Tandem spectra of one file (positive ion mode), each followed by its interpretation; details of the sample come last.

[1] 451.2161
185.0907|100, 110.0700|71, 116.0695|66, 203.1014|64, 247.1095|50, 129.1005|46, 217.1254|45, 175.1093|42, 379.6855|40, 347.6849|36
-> Small ions: 116.0695 C5H10NO2+, 110.0700 C5H8N3+. Possible markers: 110.0700 (histidine immonium). Eluted at 3.8 min.

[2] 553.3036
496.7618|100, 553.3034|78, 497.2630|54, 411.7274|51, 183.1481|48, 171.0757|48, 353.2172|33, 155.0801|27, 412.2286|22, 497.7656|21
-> Small ions: 155.0801 C7H11N2O2+. Eluted at 3.9 min.

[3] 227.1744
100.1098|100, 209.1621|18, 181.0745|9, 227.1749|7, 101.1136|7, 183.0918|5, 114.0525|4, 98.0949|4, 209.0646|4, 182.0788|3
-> Losses from the precursor: H2O to 209.1621. Best ion formula, uncertain: C12H23N2O2+. This spectrum alone may not be enough to confirm it. Some main peaks are unassigned, so the spectrum may be mixed. Eluted at 4.3 min.

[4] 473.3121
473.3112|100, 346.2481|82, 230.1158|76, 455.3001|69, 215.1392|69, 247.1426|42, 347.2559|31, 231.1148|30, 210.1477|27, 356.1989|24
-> Losses from the precursor: H2O to 455.3001. Tentative formulas, best first: C29H42N2NaO2+ (score 0.23, explains 81%). Eluted at 5.7 min.

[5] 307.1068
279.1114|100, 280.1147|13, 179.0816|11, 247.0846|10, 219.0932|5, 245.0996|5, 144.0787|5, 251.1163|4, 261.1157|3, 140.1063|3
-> Losses from the precursor: CO to 279.1114. Best ion formula, uncertain: C18H15N2O3+. (p = 0.80). Eluted at 7.9 min.

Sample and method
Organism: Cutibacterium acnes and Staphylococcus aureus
Mass spectrometer: maXis
Sample: method: C18 reversed phase, ESI positive, maXis Q-TOF; medium: BHI liquid medium; setting: anaerobic culture; treatment: coculture; strain: KPA171202 and JE2; material: culture supernatant XAD16 extract
Dataset: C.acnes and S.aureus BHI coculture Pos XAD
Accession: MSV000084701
